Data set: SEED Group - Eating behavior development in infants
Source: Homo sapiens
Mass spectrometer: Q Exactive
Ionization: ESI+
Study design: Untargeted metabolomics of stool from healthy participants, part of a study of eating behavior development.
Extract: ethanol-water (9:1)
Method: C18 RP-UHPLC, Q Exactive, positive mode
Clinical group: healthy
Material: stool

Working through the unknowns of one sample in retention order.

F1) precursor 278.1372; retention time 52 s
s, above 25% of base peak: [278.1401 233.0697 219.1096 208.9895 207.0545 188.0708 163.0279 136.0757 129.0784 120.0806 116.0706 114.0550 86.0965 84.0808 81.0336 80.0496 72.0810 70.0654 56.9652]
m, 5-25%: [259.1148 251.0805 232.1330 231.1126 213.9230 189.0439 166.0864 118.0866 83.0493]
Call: Mass differences fit CH2O2 to 232.1330. By mass alone: 136.0757 C8H10NO+, 120.0806 C8H10N+, 118.0866 C5H12NO2+, 116.0706 C5H10NO2+, 114.0550 C5H8NO2+, 86.0965 C5H12N+, 84.0808 C5H10N+, 83.0493 C5H7O+, 81.0336 C5H5O+, 80.0496 C5H6N+, 72.0810 C4H10N+, 70.0654 C4H8N+. Often a marker: 136.0757 (tyrosine immonium), 120.0806 (phenylalanine immonium), 86.0965 (leucine or isoleucine immonium); isomers are possible. Ranked ion formulas (unconfirmed): C15H20NO4+ (score 0.37, explains 65%).

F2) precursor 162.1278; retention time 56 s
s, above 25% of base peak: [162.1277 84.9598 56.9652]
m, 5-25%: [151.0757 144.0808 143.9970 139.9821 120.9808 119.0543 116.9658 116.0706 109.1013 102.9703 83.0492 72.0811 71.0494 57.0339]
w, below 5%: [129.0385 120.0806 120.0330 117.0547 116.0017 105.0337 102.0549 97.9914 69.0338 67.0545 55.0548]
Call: Best ion formula, uncertain: C11H16N+. Another ion of the same compound would help confirm this. Much of the strong signal is not assigned to this ion.

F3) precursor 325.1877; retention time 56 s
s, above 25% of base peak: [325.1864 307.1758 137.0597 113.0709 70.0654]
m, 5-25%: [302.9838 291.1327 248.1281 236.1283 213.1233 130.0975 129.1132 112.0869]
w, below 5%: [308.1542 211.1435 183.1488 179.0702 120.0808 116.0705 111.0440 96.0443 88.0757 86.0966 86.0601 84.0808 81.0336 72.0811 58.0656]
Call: By mass alone: 130.0975 C5H12N3O+, 129.1132 C5H13N4+, 120.0808 C8H10N+, 116.0705 C5H10NO2+, 113.0709 C5H9N2O+, 112.0869 C5H10N3+, 111.0440 C6H7O2+, 96.0443 C5H6NO+, 86.0966 C5H12N+, 84.0808 C5H10N+, 81.0336 C5H5O+, 72.0811 C4H10N+, 70.0654 C4H8N+, 58.0656 C3H8N+. Often a marker: 70.0654 (proline immonium); isomers are possible. Ranked ion formulas (unconfirmed): C15H25N4O4+ (score 0.49, explains 92%).

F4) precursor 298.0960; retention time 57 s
s, above 25% of base peak: [136.0618 [C5H6N5+] 103.0390 [C4H7O3+] 89.0597]
m, 5-25%: [298.0962 [C11H16N5O3S+ (precursor)] 133.0859 131.0703 [C6H11O3+] 87.0441 [C4H7O2+]]
w, below 5%: [253.1289 207.1228 177.1120 175.0967 163.0966 147.0652 145.0318 104.0423 103.0753 97.0284 90.0630 70.0654 61.0110 59.0496]
Call: [M+H]+ of C11H15N5O3S; best candidate, uncertain: 5'-methylthioadenosine, CSCC1OC(n2cnc3c(N)ncnc32)C(O)C1O. Likely class: 5'-deoxyribonucleosides. (p = 0.63).
Chance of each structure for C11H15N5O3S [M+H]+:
  5'-methylthioadenosine, CSCC1OC(n2cnc3c(N)ncnc32)C(O)C1O (0.63)
  CSCC1OCC(O)(n2cnc3c(N)ncnc32)C1O (0.04)
  other (0.33)

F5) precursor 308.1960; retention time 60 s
s, above 25% of base peak: [308.1957 [C16H26N3O3+ (precursor)] 70.0654 [C4H8N+]]
m, 5-25%: [303.0857 291.1358 261.1312 243.1700 [C12H23N2O3+] 218.1182 [C13H16NO2+] 215.1387 [C10H19N2O3+] 206.1177 [C12H16NO2+] 195.1126 [C10H15N2O2+] 181.0972 [C9H13N2O2+] 163.0388 [C9H7O3+] 136.0758 [C8H10NO+] 130.0865 [C6H12NO2+] 128.1071 [C7H14NO+] 120.0809 [C8H10N+] 116.0706 [C5H10NO2+] 114.0917 [C6H12NO+] 113.0710 [C5H9N2O+] 111.0442 [C6H7O2+] 86.0966 [C5H12N+] 84.0809 [C5H10N+] 81.0336 [C5H5O+] 72.0811 [C4H10N+]]
w, below 5%: [291.1793 239.0225 236.0598 145.1335 [C7H17N2O+]]
Call: C16H26N3O3+; most likely C16H25N3O3 as [M+H]+. No structure assigned. Likely class: Carboxylic acids and derivatives. A better scan would help confirm this. (p = 0.84).
Chance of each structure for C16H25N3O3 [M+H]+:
  CC(=O)NCCCCCNC(=O)C(N)Cc1ccc(O)cc1 (in silico) (0.11)
  other (0.89)

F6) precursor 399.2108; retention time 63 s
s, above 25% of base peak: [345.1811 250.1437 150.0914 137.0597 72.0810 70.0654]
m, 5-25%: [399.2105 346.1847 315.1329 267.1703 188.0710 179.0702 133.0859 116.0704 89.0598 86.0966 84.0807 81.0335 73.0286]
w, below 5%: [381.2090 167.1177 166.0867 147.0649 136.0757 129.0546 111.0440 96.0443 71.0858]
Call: By mass alone: 150.0914 C9H12NO+, 116.0704 C5H10NO2+, 89.0598 C4H9O2+, 86.0966 C5H12N+, 84.0807 C5H10N+, 81.0335 C5H5O+, 73.0286 C3H5O2+, 72.0810 C4H10N+, 70.0654 C4H8N+. Often a marker: 89.0598 (polyethylene glycol unit), 70.0654 (proline immonium); isomers are possible. Ranked ion formulas (unconfirmed): C19H31N2O7+ (score 0.08, explains 100%).

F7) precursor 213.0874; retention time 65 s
s, above 25% of base peak: [123.0552 [C6H7N2O+]]
m, 5-25%: [203.0225 169.0971 [C8H13N2O2+] 168.1016 141.0656 [C6H9N2O2+] 114.0550 [C5H8NO2+] 109.0761 [C6H9N2+] 95.0603 [C5H7N2+] 89.0597 [C4H9O2+] 86.0965 84.9598 84.0809 [C5H10N+] 81.0448 [C4H5N2+] 81.0337 [C5H5O+] 72.0810 [C4H10N+] 70.0654 [C4H8N+] 56.9653]
w, below 5%: [185.0122 175.0276 167.1179 163.0274 157.0171 150.0910 142.1227 128.0704 124.0586 111.0441 84.0445]
Call: Best ion formula, uncertain: C9H13N2O4+. (p = 0.57)

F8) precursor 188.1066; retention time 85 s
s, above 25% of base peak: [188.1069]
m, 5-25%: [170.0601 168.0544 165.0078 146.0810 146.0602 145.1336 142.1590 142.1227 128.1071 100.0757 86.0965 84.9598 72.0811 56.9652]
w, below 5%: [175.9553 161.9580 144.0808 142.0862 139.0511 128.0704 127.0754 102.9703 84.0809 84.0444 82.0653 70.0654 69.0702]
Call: Best ion formula, uncertain: C12H14NO+. A better scan would help confirm this.

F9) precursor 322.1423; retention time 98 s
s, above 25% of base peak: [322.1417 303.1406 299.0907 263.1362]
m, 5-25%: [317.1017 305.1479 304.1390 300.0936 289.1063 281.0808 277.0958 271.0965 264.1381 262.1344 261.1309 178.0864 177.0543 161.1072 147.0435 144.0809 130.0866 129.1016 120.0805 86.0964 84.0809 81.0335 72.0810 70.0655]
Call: By mass alone: 161.1072 C10H13N2+, 144.0809 C10H10N+, 130.0866 C6H12NO2+, 120.0805 C8H10N+, 86.0964 C5H12N+, 84.0809 C5H10N+, 81.0335 C5H5O+, 72.0810 C4H10N+, 70.0655 C4H8N+. Often a marker: 84.0809 (lysine or pipecolate immonium), 70.0655 (proline immonium); isomers are possible.

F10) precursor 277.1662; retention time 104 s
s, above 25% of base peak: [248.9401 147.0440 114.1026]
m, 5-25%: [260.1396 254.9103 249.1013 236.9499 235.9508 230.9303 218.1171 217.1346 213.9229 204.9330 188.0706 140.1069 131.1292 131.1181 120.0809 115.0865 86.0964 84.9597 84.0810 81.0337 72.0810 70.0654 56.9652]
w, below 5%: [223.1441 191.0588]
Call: Mass differences fit NH3 to 260.1396. Ranked ion formulas (unconfirmed): C14H21N4O2+ (score 0.58, explains 65%). If right, neutral C14H20N4O2, [M+H]+. If C14H21N4O2+: assigned ions: 260.1396 C14H18N3O2+, 223.1441 C12H19N2O2+, 218.1171 C13H16NO2+, 188.0706 C11H10NO2+, 147.0440 C9H7O2+, 140.1069 C8H14NO+, 131.1292 C5H15N4+, 131.1181 C6H15N2O+, 120.0809 C8H10N+, 115.0865 C5H11N2O+, 114.1026 C5H12N3+, 86.0964 C5H12N+, 84.0810 C5H10N+, 81.0337 C5H5O+, 72.0810 C4H10N+, 70.0654 C4H8N+. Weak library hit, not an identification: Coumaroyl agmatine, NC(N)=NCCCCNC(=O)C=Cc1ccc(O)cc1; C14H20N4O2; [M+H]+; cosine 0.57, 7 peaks.

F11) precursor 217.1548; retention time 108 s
s, above 25% of base peak: [144.0808 84.9598 72.0810 [C4H10N+]]
m, 5-25%: [207.0540 200.1280 [C10H18NO3+] 194.9435 189.0434 161.0486 102.9702 56.9653 55.0547 [C4H7+]]
w, below 5%: [200.9466 199.1332 191.9415 181.1223 177.0071 171.0332 149.0125 145.0845 121.0647 120.9807 118.0863 [C5H12NO2+] 111.0803 93.0699 86.0964 84.0808 71.0494 [C4H7O+] 70.0654]
Call: C10H21N2O3+; most likely C10H20N2O3 as [M+H]+. No structure assigned. Likely class: Carboxylic acids and derivatives. A better scan would help confirm this. (p = 0.91)

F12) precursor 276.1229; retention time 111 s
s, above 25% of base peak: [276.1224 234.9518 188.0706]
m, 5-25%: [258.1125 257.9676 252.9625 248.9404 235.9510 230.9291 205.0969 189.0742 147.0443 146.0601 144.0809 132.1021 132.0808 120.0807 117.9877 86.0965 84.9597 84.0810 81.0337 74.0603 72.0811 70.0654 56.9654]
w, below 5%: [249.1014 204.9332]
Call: Best ion formula, uncertain: C15H18NO4+.

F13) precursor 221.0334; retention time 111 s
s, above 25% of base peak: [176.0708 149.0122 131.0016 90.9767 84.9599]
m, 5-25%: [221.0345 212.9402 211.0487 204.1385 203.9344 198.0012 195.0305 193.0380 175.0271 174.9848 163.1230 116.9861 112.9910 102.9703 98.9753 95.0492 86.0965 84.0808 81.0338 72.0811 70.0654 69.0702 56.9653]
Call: Mass differences fit CO to 193.0380, CH2O2 to 175.0271. By mass alone: 84.0808 C5H10N+, 81.0338 C5H5O+, 72.0811 C4H10N+, 70.0654 C4H8N+, 69.0702 C5H9+.

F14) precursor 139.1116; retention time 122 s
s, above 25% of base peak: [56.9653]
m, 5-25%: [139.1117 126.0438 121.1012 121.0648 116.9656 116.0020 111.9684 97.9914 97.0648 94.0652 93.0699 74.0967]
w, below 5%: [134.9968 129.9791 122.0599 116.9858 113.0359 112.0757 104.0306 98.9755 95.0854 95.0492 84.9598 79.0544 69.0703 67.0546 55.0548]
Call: Best ion formula, uncertain: C9H15O+. The call may need more than this one scan. Much of the strong signal is not assigned to this ion.

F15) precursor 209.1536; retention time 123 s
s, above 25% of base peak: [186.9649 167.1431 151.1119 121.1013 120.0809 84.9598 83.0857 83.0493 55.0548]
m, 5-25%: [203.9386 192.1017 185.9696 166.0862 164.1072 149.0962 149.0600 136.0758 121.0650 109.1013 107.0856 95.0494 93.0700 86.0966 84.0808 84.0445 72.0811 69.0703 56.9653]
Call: Mass differences fit C2H2O to 167.1431. By mass alone: 167.1431 C11H19O+, 164.1072 C10H14NO+, 151.1119 C10H15O+, 149.0962 C10H13O+, 136.0758 C8H10NO+, 121.1013 C9H13+, 121.0650 C8H9O+, 109.1013 C8H13+, 107.0856 C8H11+, 95.0494 C6H7O+, 93.0700 C7H9+, 86.0966 C5H12N+, 83.0857 C6H11+, 83.0493 C5H7O+, 72.0811 C4H10N+, 69.0703 C5H9+, 55.0548 C4H7+. Often a marker: 136.0758 (tyrosine immonium), 86.0966 (leucine or isoleucine immonium); isomers are possible.

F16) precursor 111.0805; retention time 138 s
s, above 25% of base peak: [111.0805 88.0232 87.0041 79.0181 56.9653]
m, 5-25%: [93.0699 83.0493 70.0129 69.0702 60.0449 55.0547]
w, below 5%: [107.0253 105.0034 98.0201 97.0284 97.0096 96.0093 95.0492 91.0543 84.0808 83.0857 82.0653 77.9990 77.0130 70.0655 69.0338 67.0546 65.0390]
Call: C7H11O+; most likely C7H10O as [M+H]+. No structure assigned. Much of the strong signal is not assigned to this ion.

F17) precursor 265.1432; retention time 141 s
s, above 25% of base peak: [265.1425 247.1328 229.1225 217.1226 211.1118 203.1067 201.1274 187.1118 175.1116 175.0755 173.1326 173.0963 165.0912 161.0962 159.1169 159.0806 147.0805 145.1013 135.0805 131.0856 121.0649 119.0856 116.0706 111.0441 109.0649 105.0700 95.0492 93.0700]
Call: Mass differences fit H2O to 247.1328, 2 H2O to 229.1225, CH2O2 + H2O to 201.1274, C6H10O4 to 119.0856. By mass alone: 173.1326 C13H17+, 159.1169 C12H15+, 145.1013 C11H13+, 135.0805 C9H11O+, 131.0856 C10H11+, 121.0649 C8H9O+, 119.0856 C9H11+, 116.0706 C5H10NO2+, 111.0441 C6H7O2+, 109.0649 C7H9O+, 105.0700 C8H9+, 95.0492 C6H7O+, 93.0700 C7H9+.

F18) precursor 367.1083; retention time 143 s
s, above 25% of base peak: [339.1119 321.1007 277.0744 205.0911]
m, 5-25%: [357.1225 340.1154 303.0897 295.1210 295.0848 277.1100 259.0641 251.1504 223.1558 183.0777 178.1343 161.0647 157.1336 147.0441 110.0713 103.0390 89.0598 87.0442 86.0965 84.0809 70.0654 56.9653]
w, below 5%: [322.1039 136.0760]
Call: By mass alone: 157.1336 C8H17N2O+, 110.0713 C5H8N3+, 103.0390 C4H7O3+, 89.0598 C4H9O2+, 87.0442 C4H7O2+, 86.0965 C5H12N+, 84.0809 C5H10N+, 70.0654 C4H8N+.

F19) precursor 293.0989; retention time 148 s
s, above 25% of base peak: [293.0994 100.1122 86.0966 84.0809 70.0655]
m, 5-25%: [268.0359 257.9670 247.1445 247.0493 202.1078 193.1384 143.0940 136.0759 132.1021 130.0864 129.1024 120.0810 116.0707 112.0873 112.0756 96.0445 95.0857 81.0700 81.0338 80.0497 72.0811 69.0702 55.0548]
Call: By mass alone: 132.1021 C6H14NO2+, 130.0864 C6H12NO2+, 129.1024 C6H13N2O+, 116.0707 C5H10NO2+, 112.0756 C6H10NO+, 96.0445 C5H6NO+, 95.0857 C7H11+, 86.0966 C5H12N+, 84.0809 C5H10N+, 81.0700 C6H9+, 81.0338 C5H5O+, 80.0497 C5H6N+, 72.0811 C4H10N+, 70.0655 C4H8N+, 69.0702 C5H9+, 55.0548 C4H7+. Often a marker: 86.0966 (leucine or isoleucine immonium), 84.0809 (lysine or pipecolate immonium), 70.0655 (proline immonium); isomers are possible. Ranked ion formulas (unconfirmed): C11H21N2O3S2+ (score 0.29, explains 81%); C10H17N2O8+ (score 0.09, explains 84%).
